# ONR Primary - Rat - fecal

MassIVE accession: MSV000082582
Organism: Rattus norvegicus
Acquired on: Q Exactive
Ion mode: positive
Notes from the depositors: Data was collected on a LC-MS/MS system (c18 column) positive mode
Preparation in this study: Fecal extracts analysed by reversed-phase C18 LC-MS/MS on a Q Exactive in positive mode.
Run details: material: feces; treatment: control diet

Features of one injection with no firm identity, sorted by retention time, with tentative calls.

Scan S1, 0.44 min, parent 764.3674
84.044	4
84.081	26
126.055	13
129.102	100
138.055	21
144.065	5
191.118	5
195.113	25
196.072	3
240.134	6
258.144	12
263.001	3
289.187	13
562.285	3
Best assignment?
Fragments with one fitting formula: 138.055 C7H8NO2+, 129.102 C6H13N2O+, 126.055 C6H8NO2+, 84.081 C5H10N+. No formula scored well. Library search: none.

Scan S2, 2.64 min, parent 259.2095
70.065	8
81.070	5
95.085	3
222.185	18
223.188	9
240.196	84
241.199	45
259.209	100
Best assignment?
Losses from the precursor: H2O to 241.199. No formula scored well. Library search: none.

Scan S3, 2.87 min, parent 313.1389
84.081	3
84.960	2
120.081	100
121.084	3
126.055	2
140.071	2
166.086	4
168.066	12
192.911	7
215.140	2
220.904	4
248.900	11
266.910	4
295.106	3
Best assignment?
Best ion formula, uncertain: C14H21N2O6+.
Peak formulas, by exact mass: 120.081 = C8H10N+ loss of C6H11NO6; 166.086 = C9H12NO2+ loss of C5H9NO4; 168.066 = C8H10NO3+ loss of C6H11NO3

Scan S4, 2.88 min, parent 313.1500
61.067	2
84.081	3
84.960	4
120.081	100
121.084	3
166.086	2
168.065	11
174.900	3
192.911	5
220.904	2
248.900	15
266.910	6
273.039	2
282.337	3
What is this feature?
Fragments with one fitting formula: 168.065 C8H10NO3+, 120.081 C8H10N+. Formula candidates: C13H21N4O5+, score 0.13. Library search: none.

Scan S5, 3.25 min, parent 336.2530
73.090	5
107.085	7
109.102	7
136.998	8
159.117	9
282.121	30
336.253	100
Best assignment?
Best ion formula, uncertain: C20H34NO3+.

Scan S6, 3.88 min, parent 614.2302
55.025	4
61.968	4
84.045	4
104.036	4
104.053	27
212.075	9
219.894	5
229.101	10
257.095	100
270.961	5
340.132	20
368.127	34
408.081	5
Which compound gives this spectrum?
Formula candidates: C34H36N3O6S+, score 0.08. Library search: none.

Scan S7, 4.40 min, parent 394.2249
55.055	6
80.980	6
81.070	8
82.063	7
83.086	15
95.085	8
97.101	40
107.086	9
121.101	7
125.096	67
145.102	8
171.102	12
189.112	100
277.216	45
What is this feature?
Best ion formula, uncertain: C18H36NO6S+. Another ion of the same compound would help confirm this.
Peak formulas, by exact mass: 55.055 = C4H7+; 80.980 = C4HS+; 81.070 = C6H9+; 83.086 = C6H11+; 95.085 = C7H11+; 97.101 = C7H13+; 107.086 = C8H11+; 121.101 = C9H13+; 125.096 = C8H13O+; 145.102 = C11H13+; 171.102 = C9H15O3+; 189.112 = C9H17O4+

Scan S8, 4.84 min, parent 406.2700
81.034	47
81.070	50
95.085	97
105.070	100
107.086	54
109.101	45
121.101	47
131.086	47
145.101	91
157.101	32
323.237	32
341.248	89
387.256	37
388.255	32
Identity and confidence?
Fragments with one fitting formula: 157.101 C12H13+, 145.101 C11H13+, 131.086 C10H11+, 121.101 C9H13+, 109.101 C8H13+, 107.086 C8H11+, 105.070 C8H9+, 95.085 C7H11+, 81.070 C6H9+, 81.034 C5H5O+. Formula candidates: C22H36N3O4+, score 0.19. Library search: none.

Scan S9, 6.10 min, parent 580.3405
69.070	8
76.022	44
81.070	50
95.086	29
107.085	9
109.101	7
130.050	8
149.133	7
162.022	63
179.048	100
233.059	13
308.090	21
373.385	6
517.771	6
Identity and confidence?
Likely formula C30H49N3O6S ([M+H]+, ion C30H50N3O6S+). Likely class: Carboxylic acids and derivatives.
Possible structures for C30H49N3O6S [M+H]+ (probability): CC(C)=CCCC(C)=CCCC(C)=CCCC(C)=CCSCC(NC(=O)CCC(N)C(=O)O)C(=O)NCC(=O)O 0.47; CC(C)=CCCC(C)=CCCC(C)=CCCC(C)=CCNC(CCC(=O)NC(CS)C(=O)NCC(=O)O)C(=O)O 0.14; something else 0.39
Peak formulas, by exact mass: 69.070 = C5H9+; 76.022 = C2H6NS+; 81.070 = C6H9+; 95.086 = C7H11+; 107.085 = C8H11+; 109.101 = C8H13+; 130.050 = C5H8NO3+; 149.133 = C11H17+; 162.022 = C5H8NO3S+

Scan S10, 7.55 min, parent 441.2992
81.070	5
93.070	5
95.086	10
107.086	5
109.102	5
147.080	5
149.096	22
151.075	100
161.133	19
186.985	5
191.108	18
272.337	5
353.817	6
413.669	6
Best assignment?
[M+H]+ of C28H40O4; a weak lead is 13'-carboxy-gamma-tocotrienol, CC(=CCCC(C)=CCCC1(C)CCc2cc(O)c(C)c(C)c2O1)CCC=C(C)C(=O)O or something close to it. Likely class: Prenol lipids.
Possible structures for C28H40O4 [M+H]+ (probability): 13'-carboxy-gamma-tocotrienol, CC(=CCCC(C)=CCCC1(C)CCc2cc(O)c(C)c(C)c2O1)CCC=C(C)C(=O)O 0.41; CC(=CCCC(C)=CCCC1(C)CCc2c(C)c(O)cc(C)c2O1)CCC=C(C)C(=O)O 0.05; something else 0.54
Peak formulas, by exact mass: 81.070 = C6H9+; 93.070 = C7H9+; 95.086 = C7H11+; 107.086 = C8H11+; 109.102 = C8H13+; 147.080 = C10H11O+; 149.096 = C10H13O+; 151.075 = C9H11O2+; 161.133 = C12H17+; 191.108 = C12H15O2+

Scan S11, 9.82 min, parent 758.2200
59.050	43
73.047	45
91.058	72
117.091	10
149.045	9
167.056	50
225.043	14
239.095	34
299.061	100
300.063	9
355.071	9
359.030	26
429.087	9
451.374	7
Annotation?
Reads as siloxane background ion.
